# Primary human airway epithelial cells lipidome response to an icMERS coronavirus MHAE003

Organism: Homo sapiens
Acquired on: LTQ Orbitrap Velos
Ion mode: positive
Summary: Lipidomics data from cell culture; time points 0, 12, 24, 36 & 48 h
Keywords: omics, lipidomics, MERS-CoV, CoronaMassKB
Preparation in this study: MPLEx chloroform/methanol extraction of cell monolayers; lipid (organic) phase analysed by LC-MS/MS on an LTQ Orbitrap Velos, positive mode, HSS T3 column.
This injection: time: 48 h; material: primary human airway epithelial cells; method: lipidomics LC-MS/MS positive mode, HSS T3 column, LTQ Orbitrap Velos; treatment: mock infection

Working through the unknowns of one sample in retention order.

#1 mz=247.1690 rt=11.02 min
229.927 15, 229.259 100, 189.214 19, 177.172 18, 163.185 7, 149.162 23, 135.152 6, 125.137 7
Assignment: Ion formula C16H23O2+; adduct and structure open. A better scan would help confirm this. Much of the strong signal is not assigned to this ion.

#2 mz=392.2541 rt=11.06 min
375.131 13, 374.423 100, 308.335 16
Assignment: Ion formula C21H34N3O4+; adduct and structure open. A better scan would help confirm this. Much of the strong signal is not assigned to this ion.

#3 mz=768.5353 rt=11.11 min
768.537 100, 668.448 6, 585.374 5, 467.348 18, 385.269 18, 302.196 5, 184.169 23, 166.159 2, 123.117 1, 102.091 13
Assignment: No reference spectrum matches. No confident formula. By mass alone: 166.159 C11H20N+, 123.117 C9H15+.

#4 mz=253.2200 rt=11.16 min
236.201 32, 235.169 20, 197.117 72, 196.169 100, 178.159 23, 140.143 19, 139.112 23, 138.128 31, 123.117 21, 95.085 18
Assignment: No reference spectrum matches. No confident formula.

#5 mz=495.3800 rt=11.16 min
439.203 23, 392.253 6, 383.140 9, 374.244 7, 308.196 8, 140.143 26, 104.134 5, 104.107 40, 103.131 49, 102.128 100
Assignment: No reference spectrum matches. No confident formula. By mass alone: 140.143 C9H18N+, 104.107 C5H14NO+, 102.128 C6H16N+.

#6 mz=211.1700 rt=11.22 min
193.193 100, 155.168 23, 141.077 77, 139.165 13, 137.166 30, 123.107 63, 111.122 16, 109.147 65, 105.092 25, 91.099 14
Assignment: Ion formula C13H23O2+; adduct and structure open. A better scan would help confirm this. Much of the strong signal is not assigned to this ion.

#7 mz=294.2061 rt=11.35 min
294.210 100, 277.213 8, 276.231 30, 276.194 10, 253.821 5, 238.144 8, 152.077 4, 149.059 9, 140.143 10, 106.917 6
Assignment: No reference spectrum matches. No confident formula. Mass differences fit C4H8 to 238.144. By mass alone: 140.143 C9H18N+.

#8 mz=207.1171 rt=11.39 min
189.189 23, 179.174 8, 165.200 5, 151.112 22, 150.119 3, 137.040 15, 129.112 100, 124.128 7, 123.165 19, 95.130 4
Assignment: Ion formula C16H15+; adduct and structure open. A better scan would help confirm this. Much of the strong signal is not assigned to this ion.

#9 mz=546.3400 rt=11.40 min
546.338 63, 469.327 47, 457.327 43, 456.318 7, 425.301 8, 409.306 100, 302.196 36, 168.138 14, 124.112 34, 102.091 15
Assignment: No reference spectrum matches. No confident formula. By mass alone: 124.112 C8H14N+.

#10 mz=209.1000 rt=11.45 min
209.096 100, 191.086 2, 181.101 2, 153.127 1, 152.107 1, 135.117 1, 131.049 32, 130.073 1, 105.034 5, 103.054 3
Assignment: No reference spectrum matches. Formula candidates: C12H17OS+ (score 0.48, explains 71%). By mass alone: 103.054 C8H7+.

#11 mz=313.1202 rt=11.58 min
313.120 100 "precursor", 285.149 8, 284.173 14, 257.190 11, 257.057 40 "C13H14KO3+ (loss of C4H8)", 229.158 5 "C16H21O+ (loss of CHKO2)", 227.047 21 "C12H12KO2+ (loss of C5H10O)", 175.015 32 "C8H8KO2+", 149.060 18 "C9H9O2+", 138.127 5
Assignment: Ion formula probably C17H22KO3+. This ion alone may not settle the call.

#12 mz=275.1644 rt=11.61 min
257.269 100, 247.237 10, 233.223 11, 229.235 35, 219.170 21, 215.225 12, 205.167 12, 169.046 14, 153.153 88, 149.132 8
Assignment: Ion formula C17H23O3+; adduct and structure open. A better scan would help confirm this. Much of the strong signal is not assigned to this ion.

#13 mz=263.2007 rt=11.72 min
263.200 100 "precursor", 245.153 13, 235.133 41, 189.127 11 "C13H17O+ (loss of C4H10O)", 179.107 11 "C11H15O2+ (loss of C6H12)", 175.112 21 "C12H15O+ (loss of C5H12O)", 151.075 13 "C9H11O2+", 149.096 10 "C10H13O+", 135.080 28 "C9H11O+", 105.033 10 "C7H5O+"
Assignment: Ion formula probably C17H27O2+.

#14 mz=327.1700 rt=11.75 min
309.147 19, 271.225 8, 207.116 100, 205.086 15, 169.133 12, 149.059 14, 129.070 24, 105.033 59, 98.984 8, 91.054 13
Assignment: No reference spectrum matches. Formula candidates: C19H23N2O3+ (score 0.33, explains 76%); C17H28O4P+ (score 0.15, explains 72%). By mass alone: 129.070 C10H9+, 91.054 C7H7+.

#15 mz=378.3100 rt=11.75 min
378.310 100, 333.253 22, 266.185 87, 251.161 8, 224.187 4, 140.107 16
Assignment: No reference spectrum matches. Formula candidates: C22H40N3O2+ (score 0.53, explains 92%). Top candidate: [M+H]+ of C22H39N3O2. If C22H40N3O2+: fragments: 333.253 C20H33N2O2+, 266.185 C14H24N3O2+, 140.107 C8H14NO+. Mass differences fit C2H7N to 333.253.

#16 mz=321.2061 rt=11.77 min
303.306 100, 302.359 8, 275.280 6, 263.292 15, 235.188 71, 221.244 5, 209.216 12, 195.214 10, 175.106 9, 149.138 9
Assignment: Ion formula probably C19H29O4+. A better scan would help confirm this. Much of the strong signal is not assigned to this ion.

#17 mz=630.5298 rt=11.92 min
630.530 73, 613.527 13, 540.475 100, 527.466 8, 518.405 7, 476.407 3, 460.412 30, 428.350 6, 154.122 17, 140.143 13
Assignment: Reads as inorganic or metal-containing ion. A better scan would help confirm this.

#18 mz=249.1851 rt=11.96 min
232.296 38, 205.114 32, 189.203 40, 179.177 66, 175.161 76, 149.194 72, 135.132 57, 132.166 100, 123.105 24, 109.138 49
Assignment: Ion formula C16H25O2+; adduct and structure open. A better scan would help confirm this. Much of the strong signal is not assigned to this ion.

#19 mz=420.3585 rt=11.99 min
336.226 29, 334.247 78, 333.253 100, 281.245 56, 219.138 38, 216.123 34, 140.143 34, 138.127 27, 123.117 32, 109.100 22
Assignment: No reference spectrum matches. Formula candidates: C25H46N3O2+ (score 0.26, explains 60%). By mass alone: 140.143 C9H18N+, 138.127 C9H16N+, 123.117 C9H15+.

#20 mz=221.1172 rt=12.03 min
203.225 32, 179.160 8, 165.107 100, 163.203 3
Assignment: Ion formula C13H17O3+; adduct and structure open. A better scan would help confirm this. Much of the strong signal is not assigned to this ion.

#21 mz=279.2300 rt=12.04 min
279.230 100 "precursor", 261.221 26 "C18H29O+ (loss of H2O)", 151.112 16 "C10H15O+", 149.060 20, 149.023 38, 137.096 36 "C9H13O+", 123.117 22 "C9H15+", 121.101 23 "C9H13+", 109.101 28 "C8H13+", 95.086 23 "C7H11+"
Assignment: Ion formula C18H31O2+; adduct and structure open.

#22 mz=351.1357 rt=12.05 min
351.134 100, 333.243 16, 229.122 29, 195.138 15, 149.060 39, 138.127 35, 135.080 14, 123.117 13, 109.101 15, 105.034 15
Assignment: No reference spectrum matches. Formula candidates: C17H23N2O4S+ (score 0.13, explains 86%). By mass alone: 138.127 C9H16N+, 123.117 C9H15+, 109.101 C8H13+.

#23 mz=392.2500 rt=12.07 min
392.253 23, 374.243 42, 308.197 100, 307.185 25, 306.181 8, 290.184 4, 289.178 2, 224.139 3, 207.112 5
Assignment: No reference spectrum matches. Formula candidates: C19H35N3NaO4+ (score 0.15, explains 100%).

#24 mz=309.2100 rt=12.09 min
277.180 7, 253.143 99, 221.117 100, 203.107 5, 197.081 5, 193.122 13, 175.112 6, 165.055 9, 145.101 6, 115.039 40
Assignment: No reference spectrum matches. No confident formula. By mass alone: 145.101 C11H13+.

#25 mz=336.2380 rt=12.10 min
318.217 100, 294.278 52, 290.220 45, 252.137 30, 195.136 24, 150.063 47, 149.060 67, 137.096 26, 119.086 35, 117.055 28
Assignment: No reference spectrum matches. No confident formula. By mass alone: 119.086 C9H11+, 117.055 C5H9O3+.

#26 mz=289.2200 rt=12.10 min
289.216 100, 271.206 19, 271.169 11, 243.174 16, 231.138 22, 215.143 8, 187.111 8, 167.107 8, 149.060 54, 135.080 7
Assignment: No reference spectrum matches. No confident formula.

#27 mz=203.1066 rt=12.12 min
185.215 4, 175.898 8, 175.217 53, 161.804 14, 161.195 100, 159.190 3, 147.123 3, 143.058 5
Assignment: Ion formula C13H15O2+; adduct and structure open. A better scan would help confirm this. Much of the strong signal is not assigned to this ion.

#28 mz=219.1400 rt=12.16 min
219.138 100 "precursor", 201.127 10 "C14H17O+ (loss of H2O)", 201.091 1, 191.107 1 "C12H15O2+ (loss of C2H4)", 173.096 5 "C12H13O+ (loss of C2H6O)", 149.060 25 "C9H9O2+ (loss of C5H10)", 145.065 1 "C10H9O+ (loss of C4H10O)", 135.080 2 "C9H11O+ (loss of C5H8O)", 121.028 1 "C7H5O2+ (loss of C7H14)", 97.065 3 "C6H9O+"
Assignment: C14H19O2+; most likely C14H18O2 as [M+H]+. No structure assigned.

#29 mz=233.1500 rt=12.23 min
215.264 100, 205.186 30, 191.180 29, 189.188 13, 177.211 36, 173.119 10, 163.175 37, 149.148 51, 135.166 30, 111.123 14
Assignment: Ion formula probably C13H22NaO2+. This ion alone may not settle the call. Much of the strong signal is not assigned to this ion.

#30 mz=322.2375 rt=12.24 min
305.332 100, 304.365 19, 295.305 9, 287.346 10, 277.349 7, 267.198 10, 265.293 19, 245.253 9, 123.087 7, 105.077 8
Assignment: Ion formula probably C19H32NO3+. Much of the strong signal is not assigned to this ion.

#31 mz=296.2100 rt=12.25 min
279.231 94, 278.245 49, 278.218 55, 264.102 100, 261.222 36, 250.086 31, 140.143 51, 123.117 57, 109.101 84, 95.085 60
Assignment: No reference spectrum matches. No confident formula. By mass alone: 140.143 C9H18N+, 123.117 C9H15+, 109.101 C8H13+, 95.085 C7H11+.

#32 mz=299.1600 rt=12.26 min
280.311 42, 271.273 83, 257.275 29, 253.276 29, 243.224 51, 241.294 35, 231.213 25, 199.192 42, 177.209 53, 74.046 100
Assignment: Ion formula probably C17H24NaO3+. This ion alone may not settle the call. Much of the strong signal is not assigned to this ion.

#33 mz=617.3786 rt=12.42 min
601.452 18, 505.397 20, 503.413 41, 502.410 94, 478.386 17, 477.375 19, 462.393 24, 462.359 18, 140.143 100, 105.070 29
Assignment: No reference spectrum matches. No confident formula. By mass alone: 140.143 C9H18N+, 105.070 C8H9+.

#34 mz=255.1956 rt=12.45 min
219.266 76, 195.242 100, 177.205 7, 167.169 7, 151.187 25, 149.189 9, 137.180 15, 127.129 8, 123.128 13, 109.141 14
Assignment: Ion formula C15H27O3+; adduct and structure open. A better scan would help confirm this. Much of the strong signal is not assigned to this ion.
